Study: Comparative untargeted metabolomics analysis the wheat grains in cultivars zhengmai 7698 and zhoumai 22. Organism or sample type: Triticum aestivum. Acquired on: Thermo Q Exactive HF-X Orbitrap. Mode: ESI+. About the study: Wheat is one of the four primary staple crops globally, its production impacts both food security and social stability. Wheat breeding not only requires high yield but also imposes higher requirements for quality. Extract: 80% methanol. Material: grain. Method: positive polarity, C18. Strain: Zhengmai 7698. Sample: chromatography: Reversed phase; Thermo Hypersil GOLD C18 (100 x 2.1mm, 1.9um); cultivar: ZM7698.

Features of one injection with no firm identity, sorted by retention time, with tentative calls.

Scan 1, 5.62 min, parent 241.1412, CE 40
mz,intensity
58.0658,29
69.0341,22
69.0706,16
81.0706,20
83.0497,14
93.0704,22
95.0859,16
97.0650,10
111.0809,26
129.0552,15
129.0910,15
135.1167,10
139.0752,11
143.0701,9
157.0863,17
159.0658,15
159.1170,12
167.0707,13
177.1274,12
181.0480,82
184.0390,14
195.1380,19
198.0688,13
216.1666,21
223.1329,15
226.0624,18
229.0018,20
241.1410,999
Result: Best ion formula, uncertain: C11H22NaO4+. This ion alone may not settle the call. The spectrum may be mixed.

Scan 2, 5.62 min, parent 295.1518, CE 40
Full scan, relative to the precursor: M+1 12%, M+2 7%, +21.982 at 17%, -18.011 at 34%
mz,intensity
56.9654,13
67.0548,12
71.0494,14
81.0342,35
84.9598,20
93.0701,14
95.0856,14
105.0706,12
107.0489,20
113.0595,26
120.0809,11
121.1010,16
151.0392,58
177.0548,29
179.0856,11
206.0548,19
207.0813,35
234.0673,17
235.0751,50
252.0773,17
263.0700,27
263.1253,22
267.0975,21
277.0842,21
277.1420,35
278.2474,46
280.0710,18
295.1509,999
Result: Precursor loses H2O to 277.1420, CH4O to 263.1253. By mass alone: 121.1010 C9H13+, 120.0809 C8H10N+, 105.0706 C8H9+, 95.0856 C7H11+, 93.0701 C7H9+, 81.0342 C5H5O+, 71.0494 C4H7O+, 67.0548 C5H7+. Often a marker: 120.0809 (phenylalanine immonium); isomers are possible.

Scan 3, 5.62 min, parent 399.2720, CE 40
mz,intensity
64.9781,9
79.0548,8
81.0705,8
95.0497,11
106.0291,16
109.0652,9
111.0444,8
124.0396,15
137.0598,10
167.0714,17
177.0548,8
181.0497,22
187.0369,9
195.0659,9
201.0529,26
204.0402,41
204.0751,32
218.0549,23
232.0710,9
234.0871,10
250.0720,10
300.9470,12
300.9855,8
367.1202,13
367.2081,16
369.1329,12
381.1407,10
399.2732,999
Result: By mass alone: 167.0714 C9H11O3+, 124.0396 C6H6NO2+, 111.0444 C6H7O2+, 109.0652 C7H9O+, 95.0497 C6H7O+, 81.0705 C6H9+, 79.0548 C6H7+. The spectrum may be mixed.

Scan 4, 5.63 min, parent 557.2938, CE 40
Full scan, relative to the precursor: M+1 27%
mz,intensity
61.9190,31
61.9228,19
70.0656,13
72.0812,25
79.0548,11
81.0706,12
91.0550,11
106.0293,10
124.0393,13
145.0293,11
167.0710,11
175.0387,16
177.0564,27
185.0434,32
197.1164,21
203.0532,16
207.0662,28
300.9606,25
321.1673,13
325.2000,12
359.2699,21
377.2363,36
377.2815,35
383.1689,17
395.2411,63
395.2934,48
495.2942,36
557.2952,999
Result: Precursor loses C6H10O5 to 395.2411. By mass alone: 91.0550 C7H7+, 81.0706 C6H9+, 79.0548 C6H7+, 72.0812 C4H10N+, 70.0656 C4H8N+. Often a marker: 91.0550 (benzyl or tropylium), 70.0656 (proline immonium); isomers are possible. Candidate ion formulas, none certain: C26H46N4O5PS+ (score 0.17, explains 90%).

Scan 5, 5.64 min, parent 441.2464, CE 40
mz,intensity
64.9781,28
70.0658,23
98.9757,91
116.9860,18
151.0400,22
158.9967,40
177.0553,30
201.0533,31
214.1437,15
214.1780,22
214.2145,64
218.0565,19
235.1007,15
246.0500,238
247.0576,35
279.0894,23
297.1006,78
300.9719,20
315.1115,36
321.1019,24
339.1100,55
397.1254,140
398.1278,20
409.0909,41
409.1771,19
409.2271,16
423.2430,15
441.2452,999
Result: By mass alone: 70.0658 C4H8N+. The spectrum may be mixed.

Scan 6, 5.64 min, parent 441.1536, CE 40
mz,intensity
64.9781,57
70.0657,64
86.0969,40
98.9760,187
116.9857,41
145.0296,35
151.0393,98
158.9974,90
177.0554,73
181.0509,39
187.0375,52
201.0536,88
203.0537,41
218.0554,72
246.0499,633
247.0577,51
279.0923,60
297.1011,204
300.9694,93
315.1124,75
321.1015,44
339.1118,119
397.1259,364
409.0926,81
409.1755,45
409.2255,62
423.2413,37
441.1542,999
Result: By mass alone: 86.0969 C5H12N+, 70.0657 C4H8N+. The spectrum may be mixed.

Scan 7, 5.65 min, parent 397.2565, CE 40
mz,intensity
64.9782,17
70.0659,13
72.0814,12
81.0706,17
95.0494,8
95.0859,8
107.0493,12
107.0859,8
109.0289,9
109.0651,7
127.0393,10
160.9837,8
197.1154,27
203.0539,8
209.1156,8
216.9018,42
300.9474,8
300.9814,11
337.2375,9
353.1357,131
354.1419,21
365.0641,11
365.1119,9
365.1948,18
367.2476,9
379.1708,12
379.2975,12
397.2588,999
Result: Best ion formula, uncertain: C20H38NaO6+. This scan alone may not settle the call. The spectrum may be mixed.

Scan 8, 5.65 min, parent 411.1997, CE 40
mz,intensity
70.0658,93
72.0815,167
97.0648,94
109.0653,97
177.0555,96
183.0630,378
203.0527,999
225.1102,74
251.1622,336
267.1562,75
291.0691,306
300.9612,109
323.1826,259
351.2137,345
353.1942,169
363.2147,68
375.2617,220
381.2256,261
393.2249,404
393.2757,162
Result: By mass alone: 109.0653 C7H9O+, 72.0815 C4H10N+, 70.0658 C4H8N+. The spectrum may be mixed.

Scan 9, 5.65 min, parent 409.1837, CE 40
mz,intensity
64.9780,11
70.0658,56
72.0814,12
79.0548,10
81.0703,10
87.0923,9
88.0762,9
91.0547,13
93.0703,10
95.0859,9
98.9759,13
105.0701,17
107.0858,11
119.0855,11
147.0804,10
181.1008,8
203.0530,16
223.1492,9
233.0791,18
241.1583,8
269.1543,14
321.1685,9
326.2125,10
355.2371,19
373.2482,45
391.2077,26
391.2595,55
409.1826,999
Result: By mass alone: 119.0855 C9H11+, 107.0858 C8H11+, 105.0701 C8H9+, 95.0859 C7H11+, 93.0703 C7H9+, 91.0547 C7H7+, 88.0762 C4H10NO+, 87.0923 C4H11N2+, 81.0703 C6H9+, 79.0548 C6H7+, 72.0814 C4H10N+, 70.0658 C4H8N+. Often a marker: 91.0547 (benzyl or tropylium), 70.0658 (proline immonium); isomers are possible. The spectrum may be mixed.

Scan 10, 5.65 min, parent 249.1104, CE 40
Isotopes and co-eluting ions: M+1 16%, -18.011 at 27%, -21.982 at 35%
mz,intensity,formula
84.9603,46,
91.0546,19,C7H7+
105.0703,17,C8H9+
115.0548,24,C9H7+
117.0702,21,C9H9+
128.0621,28,C10H8+•
129.0701,64,C10H9+
131.0856,65,C10H11+
141.0696,25,C11H9+
144.0570,28,C10H8O+•
145.0650,30,C10H9O+
157.0650,34,C11H9O+ (loss of CH9NaO3)
159.0806,92,C11H11O+ (loss of CH7NaO3)
160.0517,20,
161.0962,25,C11H13O+ (loss of CH5NaO3)
170.0730,27,
171.0806,26,C12H11O+ (loss of H7NaO3)
173.0603,19,
175.0758,34,C11H11O2+ (loss of CH7NaO2)
187.0754,70,
189.0574,22,
189.0909,35,C12H13O2+ (loss of H5NaO2)
203.0706,27,
204.0786,48,
216.0790,17,
231.1007,64,C12H16NaO3+ (loss of H2O)
235.0485,30,
249.1118,999,C12H18NaO4+ precursor
Result: Likely formula C12H18O4 ([M+Na]+, ion C12H18NaO4+). This ion alone may not settle the call.

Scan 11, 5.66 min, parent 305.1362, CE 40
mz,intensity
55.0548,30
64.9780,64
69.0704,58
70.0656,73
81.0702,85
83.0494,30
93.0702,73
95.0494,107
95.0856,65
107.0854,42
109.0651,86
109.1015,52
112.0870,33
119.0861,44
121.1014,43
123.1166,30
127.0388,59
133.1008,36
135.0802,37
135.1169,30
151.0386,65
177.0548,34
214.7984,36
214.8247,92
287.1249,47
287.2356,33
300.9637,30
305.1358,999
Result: By mass alone: 135.1169 C10H15+, 133.1008 C10H13+, 123.1166 C9H15+, 121.1014 C9H13+, 119.0861 C9H11+, 112.0870 C5H10N3+, 109.1015 C8H13+, 109.0651 C7H9O+, 107.0854 C8H11+, 95.0856 C7H11+, 95.0494 C6H7O+, 93.0702 C7H9+, 83.0494 C5H7O+, 81.0702 C6H9+, 70.0656 C4H8N+, 69.0704 C5H9+, 55.0548 C4H7+. Often a marker: 70.0656 (proline immonium); isomers are possible. The spectrum may be mixed.

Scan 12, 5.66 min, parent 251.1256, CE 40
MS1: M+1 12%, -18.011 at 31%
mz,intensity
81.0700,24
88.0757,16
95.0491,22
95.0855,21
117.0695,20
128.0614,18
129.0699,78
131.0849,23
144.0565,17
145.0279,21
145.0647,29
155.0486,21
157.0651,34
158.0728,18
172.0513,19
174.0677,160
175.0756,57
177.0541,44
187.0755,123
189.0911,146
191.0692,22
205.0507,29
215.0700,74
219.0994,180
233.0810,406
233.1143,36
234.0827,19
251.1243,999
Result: Precursor loses CH4O to 219.0994. By mass alone: 95.0855 C7H11+, 81.0700 C6H9+.

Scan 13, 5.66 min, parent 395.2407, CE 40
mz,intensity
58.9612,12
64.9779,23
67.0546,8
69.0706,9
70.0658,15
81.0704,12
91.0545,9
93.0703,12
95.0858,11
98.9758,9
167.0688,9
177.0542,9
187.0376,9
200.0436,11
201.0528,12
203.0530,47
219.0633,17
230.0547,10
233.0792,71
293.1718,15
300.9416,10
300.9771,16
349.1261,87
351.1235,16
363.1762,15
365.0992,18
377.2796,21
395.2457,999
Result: By mass alone: 95.0858 C7H11+, 93.0703 C7H9+, 91.0545 C7H7+, 81.0704 C6H9+, 70.0658 C4H8N+, 69.0706 C5H9+, 67.0546 C5H7+. Often a marker: 70.0658 (proline immonium); isomers are possible. The spectrum may be mixed.

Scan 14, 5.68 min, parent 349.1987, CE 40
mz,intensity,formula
57.0342,13,C3H5O+
58.9611,16,
64.9780,23,
71.0861,37,C5H11+
73.0292,13,C3H5O2+
76.0220,13,
81.0702,15,C6H9+
85.0287,37,C4H5O2+
93.0696,16,C7H9+
99.0805,41,C6H11O+
105.0705,16,C8H9+
106.0287,16,
107.0494,13,C7H7O+
111.0438,13,C6H7O2+
124.0398,20,
139.0387,20,C7H7O3+
167.0701,63,C9H11O3+
173.1171,22,C9H17O3+
181.0509,18,C9H9O4+
249.1463,35,C13H22NaO3+
300.9540,18,
305.1356,14,C15H22NaO5+ (loss of C3H8)
317.0994,19,
331.1291,38,
331.1894,15,C18H28NaO4+ (loss of H2O)
332.2239,21,
335.1241,29,
349.1976,999,C18H30NaO5+ precursor
Result: Best ion formula, uncertain: C18H30NaO5+. This scan alone may not settle the call. The spectrum may be mixed.

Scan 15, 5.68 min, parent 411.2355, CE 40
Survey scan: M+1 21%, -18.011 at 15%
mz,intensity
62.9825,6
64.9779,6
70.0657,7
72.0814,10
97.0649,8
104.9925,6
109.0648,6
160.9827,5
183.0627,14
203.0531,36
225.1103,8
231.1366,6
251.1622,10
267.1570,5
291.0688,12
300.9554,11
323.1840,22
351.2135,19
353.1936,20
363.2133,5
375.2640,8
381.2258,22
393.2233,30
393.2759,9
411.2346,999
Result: Precursor loses CH2O to 381.2258. By mass alone: 97.0649 C6H9O+, 72.0814 C4H10N+, 70.0657 C4H8N+. Often a marker: 70.0657 (proline immonium); isomers are possible.

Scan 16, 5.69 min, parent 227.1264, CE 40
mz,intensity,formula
55.0550,157,C4H7+
67.0550,114,C5H7+
69.0341,92,C4H5O+
69.0705,117,C5H9+
71.0498,82,C4H7O+
79.0549,145,C6H7+
81.0704,179,C6H9+
83.0862,89,C6H11+
90.9771,269,
93.0704,156,C7H9+
95.0860,156,C7H11+
97.1016,183,C7H13+
107.0859,324,C8H11+
109.1014,127,C8H13+
121.1014,116,C9H13+
125.0962,239,C8H13O+
135.0804,110,C9H11O+ (loss of CH9NaO3)
149.0961,104,C10H13O+ (loss of H7NaO3)
153.0914,81,C9H13O2+ (loss of CH7NaO2)
163.1482,91,
167.0705,95,
169.0864,89,
173.1327,120,
189.1122,87,C9H17O4+ (loss of CH3Na)
191.1431,185,
195.1003,86,C9H16NaO3+ (loss of CH4O)
209.1537,125,
227.1251,999,C10H20NaO4+ precursor
Result: Likely formula C10H20O4 ([M+Na]+, ion C10H20NaO4+). This scan alone may not settle the call. The spectrum may be mixed.

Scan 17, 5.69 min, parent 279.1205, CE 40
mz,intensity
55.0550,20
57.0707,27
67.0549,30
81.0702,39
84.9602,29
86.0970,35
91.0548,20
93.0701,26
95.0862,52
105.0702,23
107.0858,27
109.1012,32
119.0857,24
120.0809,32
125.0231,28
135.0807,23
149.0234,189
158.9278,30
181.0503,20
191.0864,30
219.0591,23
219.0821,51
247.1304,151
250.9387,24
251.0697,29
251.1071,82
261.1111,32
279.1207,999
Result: By mass alone: 135.0807 C9H11O+, 120.0809 C8H10N+, 119.0857 C9H11+, 109.1012 C8H13+, 107.0858 C8H11+, 105.0702 C8H9+, 95.0862 C7H11+, 93.0701 C7H9+, 91.0548 C7H7+, 86.0970 C5H12N+, 81.0702 C6H9+, 67.0549 C5H7+, 57.0707 C4H9+, 55.0550 C4H7+. Often a marker: 120.0809 (phenylalanine immonium), 86.0970 (leucine or isoleucine immonium); isomers are possible. The spectrum may be mixed.

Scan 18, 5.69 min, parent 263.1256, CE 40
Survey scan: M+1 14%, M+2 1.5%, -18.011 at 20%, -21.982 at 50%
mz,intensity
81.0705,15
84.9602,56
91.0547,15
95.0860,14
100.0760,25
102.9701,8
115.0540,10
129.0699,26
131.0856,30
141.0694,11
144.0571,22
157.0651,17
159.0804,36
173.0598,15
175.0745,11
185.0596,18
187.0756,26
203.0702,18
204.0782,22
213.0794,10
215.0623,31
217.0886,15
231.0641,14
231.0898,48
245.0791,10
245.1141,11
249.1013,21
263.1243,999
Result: By mass alone: 115.0540 C9H7+, 100.0760 C5H10NO+, 95.0860 C7H11+, 91.0547 C7H7+, 81.0705 C6H9+. Often a marker: 91.0547 (benzyl or tropylium); isomers are possible.

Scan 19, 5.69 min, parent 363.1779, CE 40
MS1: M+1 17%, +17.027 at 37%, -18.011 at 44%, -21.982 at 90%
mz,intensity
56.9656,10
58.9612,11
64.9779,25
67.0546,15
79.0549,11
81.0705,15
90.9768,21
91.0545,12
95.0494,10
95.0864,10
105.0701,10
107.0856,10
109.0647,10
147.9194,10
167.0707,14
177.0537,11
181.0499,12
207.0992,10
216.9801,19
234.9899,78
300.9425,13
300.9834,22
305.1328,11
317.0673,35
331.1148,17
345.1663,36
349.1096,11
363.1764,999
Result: By mass alone: 107.0856 C8H11+, 105.0701 C8H9+, 95.0864 C7H11+, 95.0494 C6H7O+, 91.0545 C7H7+, 81.0705 C6H9+, 79.0549 C6H7+, 67.0546 C5H7+. Often a marker: 91.0545 (benzyl or tropylium); isomers are possible.
